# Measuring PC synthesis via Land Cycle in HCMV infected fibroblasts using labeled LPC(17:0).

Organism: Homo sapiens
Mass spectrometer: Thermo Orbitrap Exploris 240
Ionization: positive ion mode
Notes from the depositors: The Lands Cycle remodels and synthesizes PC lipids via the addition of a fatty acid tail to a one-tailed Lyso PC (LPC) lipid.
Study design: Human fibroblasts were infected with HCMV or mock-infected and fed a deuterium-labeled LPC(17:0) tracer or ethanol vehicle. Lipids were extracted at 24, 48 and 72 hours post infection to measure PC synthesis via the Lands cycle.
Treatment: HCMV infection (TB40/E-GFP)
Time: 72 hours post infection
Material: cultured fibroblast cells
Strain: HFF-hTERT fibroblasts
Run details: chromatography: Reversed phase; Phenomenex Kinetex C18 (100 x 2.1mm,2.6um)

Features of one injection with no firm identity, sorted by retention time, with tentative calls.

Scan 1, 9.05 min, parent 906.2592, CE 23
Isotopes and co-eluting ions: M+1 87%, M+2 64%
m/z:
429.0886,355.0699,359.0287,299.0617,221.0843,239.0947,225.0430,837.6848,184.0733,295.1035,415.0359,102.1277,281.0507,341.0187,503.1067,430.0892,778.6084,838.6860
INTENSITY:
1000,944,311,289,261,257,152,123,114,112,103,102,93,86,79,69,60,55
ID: Likely siloxane background ion.

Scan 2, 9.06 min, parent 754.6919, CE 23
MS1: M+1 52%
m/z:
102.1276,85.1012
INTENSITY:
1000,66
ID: Ion formula probably C46H92NO6+.
Annotated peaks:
  85.1012 = C6H13+

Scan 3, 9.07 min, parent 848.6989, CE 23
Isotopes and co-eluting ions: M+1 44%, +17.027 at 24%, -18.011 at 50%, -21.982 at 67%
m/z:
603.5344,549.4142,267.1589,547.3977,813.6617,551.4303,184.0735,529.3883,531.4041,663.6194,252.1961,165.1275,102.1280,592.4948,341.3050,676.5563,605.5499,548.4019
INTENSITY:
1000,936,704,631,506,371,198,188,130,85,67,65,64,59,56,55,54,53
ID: Neutral losses: H2O + NH3 to 813.6617. No confident formula. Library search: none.

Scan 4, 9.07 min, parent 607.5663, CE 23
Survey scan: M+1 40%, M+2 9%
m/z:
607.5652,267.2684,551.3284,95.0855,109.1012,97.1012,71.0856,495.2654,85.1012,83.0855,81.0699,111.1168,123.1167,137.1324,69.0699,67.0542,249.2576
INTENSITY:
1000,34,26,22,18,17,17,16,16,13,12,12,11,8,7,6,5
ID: Ion formula probably C39H75O4+.
Annotated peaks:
  607.5652 = precursor
  267.2684 = C18H35O+
  249.2576 = C18H33+
  137.1324 = C10H17+
  123.1167 = C9H15+
  111.1168 = C8H15+
  109.1012 = C8H13+
  97.1012 = C7H13+
  95.0855 = C7H11+
  85.1012 = C6H13+
  83.0855 = C6H11+
  81.0699 = C6H9+
  71.0856 = C5H11+
  69.0699 = C5H9+
  67.0542 = C5H7+

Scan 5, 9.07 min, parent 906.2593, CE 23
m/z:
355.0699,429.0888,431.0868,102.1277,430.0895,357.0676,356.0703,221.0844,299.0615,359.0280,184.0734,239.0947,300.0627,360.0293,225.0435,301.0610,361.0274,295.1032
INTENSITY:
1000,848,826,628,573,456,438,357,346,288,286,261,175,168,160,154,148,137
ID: No confident formula. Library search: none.

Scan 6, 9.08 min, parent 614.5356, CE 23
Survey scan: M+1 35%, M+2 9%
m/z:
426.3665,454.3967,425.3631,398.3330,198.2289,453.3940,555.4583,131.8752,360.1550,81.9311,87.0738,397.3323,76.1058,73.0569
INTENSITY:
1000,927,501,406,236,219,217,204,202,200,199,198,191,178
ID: Ion formula probably C36H72NO6+. Some main peaks are unassigned, so the spectrum may be mixed.

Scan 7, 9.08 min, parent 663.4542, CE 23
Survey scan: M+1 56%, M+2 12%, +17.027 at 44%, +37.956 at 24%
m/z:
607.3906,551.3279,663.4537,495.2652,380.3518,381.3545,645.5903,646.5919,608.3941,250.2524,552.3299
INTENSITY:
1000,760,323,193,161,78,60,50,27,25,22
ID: [M+H]+ of C42H63O4P, probably Tris(2,4-di-tert-butylphenyl)phosphate, CC(C)(C)c1ccc(OP(=O)(Oc2ccc(C(C)(C)C)cc2C(C)(C)C)Oc2ccc(C(C)(C)C)cc2C(C)(C)C)c(C(C)(C)C)c1.
Annotated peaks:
  663.4537 = precursor
  607.3906 = C38H56O4P+
  551.3279 = C34H48O4P+
  495.2652 = C30H40O4P+
Ranked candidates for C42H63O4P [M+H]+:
  Tris(2,4-di-tert-butylphenyl)phosphate, CC(C)(C)c1ccc(OP(=O)(Oc2ccc(C(C)(C)C)cc2C(C)(C)C)Oc2ccc(C(C)(C)C)cc2C(C)(C)C)c(C(C)(C)C)c1, p=78%
  something else, p=22%

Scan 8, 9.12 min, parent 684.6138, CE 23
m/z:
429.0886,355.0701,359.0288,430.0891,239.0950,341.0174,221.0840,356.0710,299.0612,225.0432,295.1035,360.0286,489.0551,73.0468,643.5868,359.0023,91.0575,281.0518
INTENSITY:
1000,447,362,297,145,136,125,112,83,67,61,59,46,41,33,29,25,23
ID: Likely siloxane background ion. The spectrum may be mixed.
